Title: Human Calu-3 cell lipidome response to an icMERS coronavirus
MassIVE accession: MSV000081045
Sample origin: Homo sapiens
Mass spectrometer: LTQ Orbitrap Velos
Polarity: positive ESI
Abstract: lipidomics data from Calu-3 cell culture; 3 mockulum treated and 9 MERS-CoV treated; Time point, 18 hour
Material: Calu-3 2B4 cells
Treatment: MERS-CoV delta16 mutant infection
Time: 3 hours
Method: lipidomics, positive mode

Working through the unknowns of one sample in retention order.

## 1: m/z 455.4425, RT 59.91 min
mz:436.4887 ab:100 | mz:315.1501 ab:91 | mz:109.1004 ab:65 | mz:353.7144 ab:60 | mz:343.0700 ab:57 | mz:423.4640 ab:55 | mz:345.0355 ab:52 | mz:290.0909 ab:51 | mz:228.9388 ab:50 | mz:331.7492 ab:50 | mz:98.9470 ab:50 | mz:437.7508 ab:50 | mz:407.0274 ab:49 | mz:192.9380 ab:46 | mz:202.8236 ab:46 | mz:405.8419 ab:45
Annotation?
Tentative composition C29H59O3+. This scan alone may not settle the call.

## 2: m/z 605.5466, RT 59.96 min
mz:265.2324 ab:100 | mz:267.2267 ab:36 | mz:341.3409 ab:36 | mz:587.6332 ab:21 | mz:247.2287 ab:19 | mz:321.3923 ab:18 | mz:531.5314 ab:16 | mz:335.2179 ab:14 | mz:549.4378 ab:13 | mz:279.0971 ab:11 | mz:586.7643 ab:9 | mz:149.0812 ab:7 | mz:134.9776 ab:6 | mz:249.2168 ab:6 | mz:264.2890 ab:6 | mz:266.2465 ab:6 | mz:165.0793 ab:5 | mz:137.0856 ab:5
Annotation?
Composition C39H73O4+; not identified further. This scan alone may not settle the call.

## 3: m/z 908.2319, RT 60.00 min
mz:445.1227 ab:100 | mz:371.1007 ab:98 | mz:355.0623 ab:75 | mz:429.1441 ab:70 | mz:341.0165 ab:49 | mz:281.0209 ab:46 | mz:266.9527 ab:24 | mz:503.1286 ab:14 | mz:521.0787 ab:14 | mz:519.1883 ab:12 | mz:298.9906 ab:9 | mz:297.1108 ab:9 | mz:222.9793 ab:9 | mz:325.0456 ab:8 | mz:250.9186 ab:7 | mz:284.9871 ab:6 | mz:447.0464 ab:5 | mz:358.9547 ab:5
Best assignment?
Reads as siloxane background ion. This scan alone may not settle the call. Confidence 0.93.

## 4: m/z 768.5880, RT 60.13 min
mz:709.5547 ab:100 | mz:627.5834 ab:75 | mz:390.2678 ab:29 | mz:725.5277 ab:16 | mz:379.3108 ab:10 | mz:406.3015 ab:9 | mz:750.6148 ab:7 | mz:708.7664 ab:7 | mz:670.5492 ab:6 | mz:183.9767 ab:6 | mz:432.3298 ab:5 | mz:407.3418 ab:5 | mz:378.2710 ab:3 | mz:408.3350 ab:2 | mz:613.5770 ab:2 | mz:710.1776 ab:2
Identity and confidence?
Tentative composition C44H83NO7P+. This scan alone may not settle the call.

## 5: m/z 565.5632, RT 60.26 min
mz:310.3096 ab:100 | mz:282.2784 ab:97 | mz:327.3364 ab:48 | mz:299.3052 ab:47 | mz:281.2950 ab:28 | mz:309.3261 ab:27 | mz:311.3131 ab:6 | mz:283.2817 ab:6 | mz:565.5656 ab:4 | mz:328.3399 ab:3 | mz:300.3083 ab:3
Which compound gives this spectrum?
Fragment formulas: 327.3364 C20H43N2O+, 310.3096 C20H40NO+, 309.3261 C20H41N2+, 299.3052 C18H39N2O+, 282.2784 C18H36NO+, 281.2950 C18H37N2+. Likely N-[2-(hexadecanoylamino)ethyl]octadecanamide, CCCCCCCCCCCCCCCCCC(=O)NCCNC(=O)CCCCCCCCCCCCCCC or a close isomer (C36H72N2O2, [M+H]+). Confidence 0.73.
Ranked candidates for C36H72N2O2 [M+H]+: N-[2-(hexadecanoylamino)ethyl]octadecanamide, CCCCCCCCCCCCCCCCCC(=O)NCCNC(=O)CCCCCCCCCCCCCCC 0.73; other 0.27

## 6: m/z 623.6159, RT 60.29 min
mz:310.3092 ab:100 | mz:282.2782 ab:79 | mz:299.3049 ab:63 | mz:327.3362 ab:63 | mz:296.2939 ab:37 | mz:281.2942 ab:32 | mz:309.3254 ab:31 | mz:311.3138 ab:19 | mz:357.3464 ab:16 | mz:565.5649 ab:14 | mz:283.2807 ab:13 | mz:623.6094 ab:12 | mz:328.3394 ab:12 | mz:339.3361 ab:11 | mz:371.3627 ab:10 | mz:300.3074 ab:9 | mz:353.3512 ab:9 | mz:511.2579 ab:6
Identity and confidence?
Tentative composition C38H79N4O2+. This scan alone may not settle the call. Confidence 0.71.
Ranked candidates for C38H78N4O2 [M+H]+: CCCCCCCCCCCCCCCC(=O)NCCNCCNCCNC(=O)CCCCCCCCCCCCCCC 0.27; other 0.73

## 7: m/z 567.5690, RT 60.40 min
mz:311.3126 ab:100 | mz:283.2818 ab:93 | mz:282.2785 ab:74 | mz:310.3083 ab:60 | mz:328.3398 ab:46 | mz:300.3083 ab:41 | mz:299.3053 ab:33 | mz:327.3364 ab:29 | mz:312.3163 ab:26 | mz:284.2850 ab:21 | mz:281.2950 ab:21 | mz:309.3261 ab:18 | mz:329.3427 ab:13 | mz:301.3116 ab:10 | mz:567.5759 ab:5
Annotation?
Composition C36H73N2O2+; not identified further. What was isolated is the M+2 isotope of that ion.

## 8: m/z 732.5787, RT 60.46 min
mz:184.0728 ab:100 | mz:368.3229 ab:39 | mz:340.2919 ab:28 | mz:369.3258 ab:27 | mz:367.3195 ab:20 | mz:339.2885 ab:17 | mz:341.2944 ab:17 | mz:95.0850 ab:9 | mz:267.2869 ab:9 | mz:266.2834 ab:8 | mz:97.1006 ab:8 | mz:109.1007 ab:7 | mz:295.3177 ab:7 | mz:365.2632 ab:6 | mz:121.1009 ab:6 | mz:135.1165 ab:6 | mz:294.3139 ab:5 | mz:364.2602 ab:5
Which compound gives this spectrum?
Fragments with one fitting formula: 135.1165 C10H15+, 121.1009 C9H13+, 109.1007 C8H13+, 97.1006 C7H13+, 95.0850 C7H11+.

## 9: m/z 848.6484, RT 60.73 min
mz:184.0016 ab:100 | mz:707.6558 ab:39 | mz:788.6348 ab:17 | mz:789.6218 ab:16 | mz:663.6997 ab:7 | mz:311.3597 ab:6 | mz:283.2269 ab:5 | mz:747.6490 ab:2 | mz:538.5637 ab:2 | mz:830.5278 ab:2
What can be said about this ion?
A weak lead: HexCer 42:2;O3, C48H91NO9, [M+Na]+. This scan alone may not settle the call. Confidence 0.66.

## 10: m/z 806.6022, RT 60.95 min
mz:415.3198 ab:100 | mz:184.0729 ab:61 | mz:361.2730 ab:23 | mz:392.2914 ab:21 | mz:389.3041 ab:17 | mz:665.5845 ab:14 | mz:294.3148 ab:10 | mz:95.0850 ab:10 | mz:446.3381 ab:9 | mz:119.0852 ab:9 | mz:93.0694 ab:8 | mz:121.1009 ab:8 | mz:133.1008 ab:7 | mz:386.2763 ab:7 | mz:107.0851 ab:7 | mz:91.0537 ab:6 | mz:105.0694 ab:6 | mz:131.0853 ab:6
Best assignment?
Tentative composition C47H85NO7P+. Confidence 0.69.

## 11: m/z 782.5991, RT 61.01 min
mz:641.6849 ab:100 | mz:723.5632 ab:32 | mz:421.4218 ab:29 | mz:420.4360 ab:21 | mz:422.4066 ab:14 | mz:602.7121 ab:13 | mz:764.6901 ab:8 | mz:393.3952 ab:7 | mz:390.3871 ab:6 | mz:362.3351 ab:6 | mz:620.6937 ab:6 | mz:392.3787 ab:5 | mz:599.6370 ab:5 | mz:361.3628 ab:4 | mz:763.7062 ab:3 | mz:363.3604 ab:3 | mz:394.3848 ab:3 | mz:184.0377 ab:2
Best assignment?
Tentative composition C45H85NO7P+. This scan alone may not settle the call. Some main peaks are unassigned, so the spectrum may be mixed.

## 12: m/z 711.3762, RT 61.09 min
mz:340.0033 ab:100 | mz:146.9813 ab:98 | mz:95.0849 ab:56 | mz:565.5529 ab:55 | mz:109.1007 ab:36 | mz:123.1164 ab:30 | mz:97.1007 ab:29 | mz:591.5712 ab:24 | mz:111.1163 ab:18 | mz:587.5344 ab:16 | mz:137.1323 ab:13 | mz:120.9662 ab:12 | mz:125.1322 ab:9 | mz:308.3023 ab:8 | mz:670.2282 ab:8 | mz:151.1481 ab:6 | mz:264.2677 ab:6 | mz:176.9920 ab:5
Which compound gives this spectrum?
Fragments with one fitting formula: 123.1164 C9H15+, 111.1163 C8H15+, 109.1007 C8H13+, 97.1007 C7H13+, 95.0849 C7H11+.

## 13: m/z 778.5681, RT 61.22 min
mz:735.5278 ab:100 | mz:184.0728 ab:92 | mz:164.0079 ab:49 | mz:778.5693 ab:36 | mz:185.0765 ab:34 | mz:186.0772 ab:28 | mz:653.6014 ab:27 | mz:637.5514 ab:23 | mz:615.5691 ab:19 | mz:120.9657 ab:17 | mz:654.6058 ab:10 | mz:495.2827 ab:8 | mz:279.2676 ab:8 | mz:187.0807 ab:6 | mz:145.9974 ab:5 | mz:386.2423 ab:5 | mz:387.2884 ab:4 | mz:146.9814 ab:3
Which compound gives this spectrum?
Peaks explained: 735.5278 C41H77NaO7P+, 495.2827 C25H45NaO6P+, 164.0079 C2H8NNaO4P+. Tentative composition C43H82NNaO7P+. Confidence 0.70.

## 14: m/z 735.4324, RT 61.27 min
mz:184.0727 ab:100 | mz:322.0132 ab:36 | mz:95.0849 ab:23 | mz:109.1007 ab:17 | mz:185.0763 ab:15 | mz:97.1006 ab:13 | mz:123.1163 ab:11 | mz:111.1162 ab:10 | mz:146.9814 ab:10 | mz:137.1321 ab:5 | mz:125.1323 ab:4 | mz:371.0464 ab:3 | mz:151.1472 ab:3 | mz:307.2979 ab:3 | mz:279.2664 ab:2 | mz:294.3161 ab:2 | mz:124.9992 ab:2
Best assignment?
Fragments with one fitting formula: 123.1163 C9H15+, 111.1162 C8H15+, 109.1007 C8H13+, 97.1006 C7H13+, 95.0849 C7H11+.

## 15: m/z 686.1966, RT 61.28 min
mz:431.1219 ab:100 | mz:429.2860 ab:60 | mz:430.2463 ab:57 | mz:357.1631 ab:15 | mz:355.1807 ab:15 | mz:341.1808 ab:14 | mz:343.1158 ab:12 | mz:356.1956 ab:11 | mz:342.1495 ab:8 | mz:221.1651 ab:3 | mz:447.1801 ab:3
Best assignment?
Reads as siloxane background ion. This scan alone may not settle the call. Confidence 0.93.

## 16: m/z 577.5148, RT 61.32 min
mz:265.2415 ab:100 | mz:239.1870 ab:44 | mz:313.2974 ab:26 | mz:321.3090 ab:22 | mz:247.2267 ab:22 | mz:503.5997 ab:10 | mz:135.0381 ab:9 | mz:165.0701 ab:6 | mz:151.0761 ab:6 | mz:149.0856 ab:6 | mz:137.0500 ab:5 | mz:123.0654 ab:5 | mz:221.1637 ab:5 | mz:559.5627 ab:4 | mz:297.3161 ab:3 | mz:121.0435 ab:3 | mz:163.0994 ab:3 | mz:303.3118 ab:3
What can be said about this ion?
Tentative composition C37H69O4+. This scan alone may not settle the call.

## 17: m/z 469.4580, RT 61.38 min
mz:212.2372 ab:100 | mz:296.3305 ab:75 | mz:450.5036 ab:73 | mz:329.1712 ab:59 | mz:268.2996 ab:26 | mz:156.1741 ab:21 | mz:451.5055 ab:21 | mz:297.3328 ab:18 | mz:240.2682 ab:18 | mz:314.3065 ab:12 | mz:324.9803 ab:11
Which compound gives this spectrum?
Tentative composition C30H61O3+. This scan alone may not settle the call.

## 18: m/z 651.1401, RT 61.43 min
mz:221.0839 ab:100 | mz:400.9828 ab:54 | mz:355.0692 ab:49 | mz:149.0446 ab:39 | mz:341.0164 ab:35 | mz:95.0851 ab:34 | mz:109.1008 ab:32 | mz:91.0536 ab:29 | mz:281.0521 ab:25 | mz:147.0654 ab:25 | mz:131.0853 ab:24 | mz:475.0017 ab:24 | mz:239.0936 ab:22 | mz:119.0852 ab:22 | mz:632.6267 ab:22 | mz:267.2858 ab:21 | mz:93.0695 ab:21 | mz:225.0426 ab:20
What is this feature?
Fragments with one fitting formula: 131.0853 C10H11+, 119.0852 C9H11+, 109.1008 C8H13+, 95.0851 C7H11+, 91.0536 C7H7+. Commonly read as 91.0536 (benzyl or tropylium), though other structures fit.

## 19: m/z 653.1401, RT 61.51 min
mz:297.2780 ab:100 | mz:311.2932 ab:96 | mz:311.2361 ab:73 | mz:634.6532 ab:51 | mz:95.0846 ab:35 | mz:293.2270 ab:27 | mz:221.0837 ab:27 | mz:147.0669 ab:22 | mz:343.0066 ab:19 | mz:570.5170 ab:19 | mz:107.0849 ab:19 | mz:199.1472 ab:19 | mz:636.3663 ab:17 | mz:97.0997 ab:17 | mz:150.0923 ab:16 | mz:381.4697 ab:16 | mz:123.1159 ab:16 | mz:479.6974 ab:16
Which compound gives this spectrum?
Fragments with one fitting formula: 123.1159 C9H15+, 107.0849 C8H11+, 95.0846 C7H11+.

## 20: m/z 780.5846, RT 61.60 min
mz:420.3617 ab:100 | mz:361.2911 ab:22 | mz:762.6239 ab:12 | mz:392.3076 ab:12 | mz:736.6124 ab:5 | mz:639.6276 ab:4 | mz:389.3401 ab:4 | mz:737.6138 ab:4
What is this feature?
Fragments: 420.3617 C30H46N+, 389.3401 C26H45O2+. Tentative composition C45H83NO7P+. Likely class: Glycerophospholipids. Confidence 0.71.

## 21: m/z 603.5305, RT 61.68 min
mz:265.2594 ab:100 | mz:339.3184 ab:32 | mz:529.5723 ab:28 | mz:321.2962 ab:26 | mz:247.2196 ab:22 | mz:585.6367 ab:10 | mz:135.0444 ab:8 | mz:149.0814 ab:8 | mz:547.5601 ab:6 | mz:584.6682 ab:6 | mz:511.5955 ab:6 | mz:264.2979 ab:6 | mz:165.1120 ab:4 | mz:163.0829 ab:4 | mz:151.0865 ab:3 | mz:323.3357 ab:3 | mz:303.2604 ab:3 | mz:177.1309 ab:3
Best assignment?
Fragments: 165.1120 C7H17O4+, 149.0814 C6H13O4+, 135.0444 C8H7O2+. Tentative composition C39H71O4+. Some main peaks are unassigned, so the spectrum may be mixed.

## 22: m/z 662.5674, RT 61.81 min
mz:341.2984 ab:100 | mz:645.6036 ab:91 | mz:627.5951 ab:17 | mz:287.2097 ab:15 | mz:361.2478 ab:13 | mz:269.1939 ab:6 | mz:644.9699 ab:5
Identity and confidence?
Tentative composition C41H76NO5+. Some main peaks are unassigned, so the spectrum may be mixed.

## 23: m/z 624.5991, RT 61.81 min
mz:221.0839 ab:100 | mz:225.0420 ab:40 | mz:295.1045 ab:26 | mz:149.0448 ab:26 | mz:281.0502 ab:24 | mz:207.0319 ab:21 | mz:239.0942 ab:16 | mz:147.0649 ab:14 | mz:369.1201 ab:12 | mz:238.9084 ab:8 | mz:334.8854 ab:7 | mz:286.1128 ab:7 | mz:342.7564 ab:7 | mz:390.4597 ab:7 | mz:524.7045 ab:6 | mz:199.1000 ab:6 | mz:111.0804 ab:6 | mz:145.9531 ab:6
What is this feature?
Reads as siloxane background ion. Confidence 0.95.

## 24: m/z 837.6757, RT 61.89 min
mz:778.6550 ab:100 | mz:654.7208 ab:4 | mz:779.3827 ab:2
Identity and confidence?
C47H95N2NaO6P+; most likely C47H95N2O6P as [M+Na]+. No structure assigned. Likely class: Sphingolipids. This scan alone may not settle the call. Confidence 0.92.

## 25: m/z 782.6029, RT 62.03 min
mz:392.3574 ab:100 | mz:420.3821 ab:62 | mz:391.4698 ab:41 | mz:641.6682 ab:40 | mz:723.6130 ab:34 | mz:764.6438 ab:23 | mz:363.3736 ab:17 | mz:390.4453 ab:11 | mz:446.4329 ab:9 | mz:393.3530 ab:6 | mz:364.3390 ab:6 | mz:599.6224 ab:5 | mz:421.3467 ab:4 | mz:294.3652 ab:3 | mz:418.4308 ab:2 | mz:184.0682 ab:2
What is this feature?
Tentative composition C45H85NO7P+. This scan alone may not settle the call.
